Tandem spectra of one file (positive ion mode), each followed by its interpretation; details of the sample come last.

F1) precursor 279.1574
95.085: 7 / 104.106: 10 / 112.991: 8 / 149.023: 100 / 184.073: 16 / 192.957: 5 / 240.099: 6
Likely formula C16H22O4 ([M+H]+, ion C16H23O4+). A better scan would help confirm this. Confidence 0.75. It comes off at 412 s.
Chance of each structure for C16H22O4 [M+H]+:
- Octyl hydrogen phthalate, CCCCCCCCOC(=O)c1ccccc1C(=O)O: 0.22
- Diisobutyl phthalate, CC(C)COC(=O)c1ccccc1C(=O)OCC(C)C: 0.06
- Dibutyl phthalate, CCCCOC(=O)c1ccccc1C(=O)OCCCC: 0.05
- not listed: 0.67
Assigned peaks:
- 95.085: C7H11+
- 149.023: C8H5O3+
- 184.073: C9H12O4+•

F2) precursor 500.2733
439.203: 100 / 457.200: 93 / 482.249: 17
Composition C23H44NNaO7P+; not identified further. A better scan would help confirm this. Some main peaks are unassigned, so the spectrum may be mixed. It comes off at 421 s.

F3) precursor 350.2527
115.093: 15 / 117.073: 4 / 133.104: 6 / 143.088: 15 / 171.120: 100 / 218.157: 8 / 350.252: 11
Candidate ion formulas, none certain: C18H40NOS2+ (81% of fragment height). It comes off at 425 s.

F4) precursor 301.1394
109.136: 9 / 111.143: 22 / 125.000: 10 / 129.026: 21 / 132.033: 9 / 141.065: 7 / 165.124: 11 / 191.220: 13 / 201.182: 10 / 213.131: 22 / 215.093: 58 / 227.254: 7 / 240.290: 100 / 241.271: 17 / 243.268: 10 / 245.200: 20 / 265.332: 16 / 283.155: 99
Composition C16H22NaO4+; not identified further. Another ion of the same compound would help confirm this. It comes off at 426 s.

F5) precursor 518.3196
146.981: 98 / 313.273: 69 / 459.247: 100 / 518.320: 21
Tentatively the lipid LPC 16:0 (C24H50NO7P, [M+Na]+). Confidence 0.64. It comes off at 428 s.
Assigned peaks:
- 146.981: C2H5NaO4P+
- 313.273: C19H37O3+
- 459.247: C21H41NaO7P+
- 518.320: C24H50NNaO7P+ precursor

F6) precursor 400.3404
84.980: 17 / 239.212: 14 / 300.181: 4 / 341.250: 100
Best ion formula, uncertain: C23H46NO4+. Some main peaks are unassigned, so the spectrum may be mixed. It comes off at 430 s.

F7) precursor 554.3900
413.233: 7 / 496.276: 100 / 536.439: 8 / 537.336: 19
Best ion formula, uncertain: C26H57N3O7P+. A better scan would help confirm this. Some main peaks are unassigned, so the spectrum may be mixed. It comes off at 435 s.

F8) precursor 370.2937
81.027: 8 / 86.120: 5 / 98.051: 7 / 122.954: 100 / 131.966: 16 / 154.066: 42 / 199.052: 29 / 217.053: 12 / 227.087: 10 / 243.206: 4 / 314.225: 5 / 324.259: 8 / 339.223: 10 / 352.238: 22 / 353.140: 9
Best ion formula, uncertain: C21H40NO4+. A better scan would help confirm this. Some main peaks are unassigned, so the spectrum may be mixed. It comes off at 441 s.

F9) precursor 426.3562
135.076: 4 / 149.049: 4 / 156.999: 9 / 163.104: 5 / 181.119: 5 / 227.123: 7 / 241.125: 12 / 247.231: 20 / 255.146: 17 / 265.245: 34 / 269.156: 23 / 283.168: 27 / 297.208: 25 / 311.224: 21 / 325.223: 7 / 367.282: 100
Best ion formula, uncertain: C25H48NO4+. It comes off at 442 s.

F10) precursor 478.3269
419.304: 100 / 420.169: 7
Composition C24H49NO6P+; not identified further. A better scan would help confirm this. It comes off at 445 s.

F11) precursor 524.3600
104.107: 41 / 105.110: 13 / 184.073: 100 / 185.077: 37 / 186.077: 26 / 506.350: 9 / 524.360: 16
Best ion formula, uncertain: C26H53NO7P+. The selected precursor is its M+2 isotope peak. Confidence 0.79. It comes off at 459 s.

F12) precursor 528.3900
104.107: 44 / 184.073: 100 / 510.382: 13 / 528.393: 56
Mass differences fit H2O to 510.382. Low-mass fragments fit 104.107 C5H14NO+. Commonly read as 104.107 (choline), though other structures fit. It comes off at 460 s.

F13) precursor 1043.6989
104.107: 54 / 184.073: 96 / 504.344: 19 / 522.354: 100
Composition C52H105N2O14P2+; not identified further. Class: Glycerophospholipids. Confidence 0.99. It comes off at 462 s.
Assigned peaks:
- 104.107: C5H14NO+
- 184.073: C5H15NO4P+

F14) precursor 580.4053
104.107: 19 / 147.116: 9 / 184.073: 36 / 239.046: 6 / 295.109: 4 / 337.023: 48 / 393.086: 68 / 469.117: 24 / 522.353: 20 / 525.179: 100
Best ion formula, uncertain: C28H59N3O7P+. A better scan would help confirm this. Some main peaks are unassigned, so the spectrum may be mixed. It comes off at 462 s.

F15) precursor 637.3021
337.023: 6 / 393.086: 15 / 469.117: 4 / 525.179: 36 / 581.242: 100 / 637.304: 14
Candidate ion formulas, none certain: C27H50NaO15+ (100% of fragment height). Mass differences fit C4H8 to 581.242. It comes off at 463 s.

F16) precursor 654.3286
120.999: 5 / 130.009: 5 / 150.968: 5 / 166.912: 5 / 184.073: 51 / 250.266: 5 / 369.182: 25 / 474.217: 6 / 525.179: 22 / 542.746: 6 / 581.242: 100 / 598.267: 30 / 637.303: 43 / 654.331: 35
Best ion formula, uncertain: C33H54NO8P2+. Confidence 0.62. It comes off at 464 s.
Assigned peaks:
- 184.073: C5H15NO4P+
- 369.182: C19H30O5P+
- 474.217: C22H38NO6P2+
- 525.179: C25H35O8P2+
- 581.242: C29H43O8P2+
- 598.267: C29H46NO8P2+
- 637.303: C33H51O8P2+
- 654.331: C33H54NO8P2+ precursor

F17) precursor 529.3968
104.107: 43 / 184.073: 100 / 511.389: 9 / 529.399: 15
Candidate ion formulas, none certain: C25H58N2O7P+ (96% of fragment height). Low-mass fragments fit 104.107 C5H14NO+. Commonly read as 104.107 (choline), though other structures fit. It comes off at 470 s.

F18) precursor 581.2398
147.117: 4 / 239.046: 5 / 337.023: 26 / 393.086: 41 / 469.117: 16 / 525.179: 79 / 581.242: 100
Candidate ion formulas, none certain: C25H41O15+ (93% of fragment height). Top candidate: [M+H]+ of C25H40O15. If C25H41O15+: peaks explained: 525.179 C21H33O15+, 469.117 C17H25O15+, 393.086 C11H21O15+, 337.023 C7H13O15+, 147.117 C11H15+. Mass differences fit C4H8 to 525.179. It comes off at 472 s.

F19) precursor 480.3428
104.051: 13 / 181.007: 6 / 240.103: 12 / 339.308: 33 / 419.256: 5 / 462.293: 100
Best ion formula, uncertain: C24H51NO6P+. A better scan would help confirm this. Some main peaks are unassigned, so the spectrum may be mixed. It comes off at 484 s.

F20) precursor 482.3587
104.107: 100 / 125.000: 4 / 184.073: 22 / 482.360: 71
Probably LPC O-16:0, C24H52NO6P, as [M+H]+. Confidence 0.84. It comes off at 486 s.
Assigned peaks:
- 104.107: C5H14NO+
- 125.000: C2H6O4P+
- 184.073: C5H15NO4P+
- 482.360: C24H53NO6P+ precursor

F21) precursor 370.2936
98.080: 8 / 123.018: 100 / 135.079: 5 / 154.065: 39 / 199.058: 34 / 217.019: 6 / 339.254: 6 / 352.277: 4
Best ion formula, uncertain: C21H40NO4+. A better scan would help confirm this. It comes off at 490 s.

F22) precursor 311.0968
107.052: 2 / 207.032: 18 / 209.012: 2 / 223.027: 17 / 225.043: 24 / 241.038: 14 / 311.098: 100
Reads as siloxane background ion. Confidence 0.95. It comes off at 490 s.

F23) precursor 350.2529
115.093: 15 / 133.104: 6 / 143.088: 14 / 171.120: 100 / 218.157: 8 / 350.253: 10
Candidate ion formulas, none certain: C18H40NOS2+ (81% of fragment height). It comes off at 515 s.

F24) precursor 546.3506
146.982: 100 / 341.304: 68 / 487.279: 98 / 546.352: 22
Probably LPC 18:0, C26H54NO7P, as [M+Na]+. Confidence 0.74. It comes off at 517 s.
Assigned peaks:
- 146.982: C2H5NaO4P+
- 341.304: C21H41O3+
- 487.279: C23H45NaO7P+
- 546.352: C26H54NNaO7P+ precursor

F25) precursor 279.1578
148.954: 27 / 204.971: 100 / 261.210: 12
Composition C16H23O4+; not identified further. A better scan would help confirm this. Some main peaks are unassigned, so the spectrum may be mixed. It comes off at 519 s.

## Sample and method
MS platform: LTQ Velos ETD
Preparation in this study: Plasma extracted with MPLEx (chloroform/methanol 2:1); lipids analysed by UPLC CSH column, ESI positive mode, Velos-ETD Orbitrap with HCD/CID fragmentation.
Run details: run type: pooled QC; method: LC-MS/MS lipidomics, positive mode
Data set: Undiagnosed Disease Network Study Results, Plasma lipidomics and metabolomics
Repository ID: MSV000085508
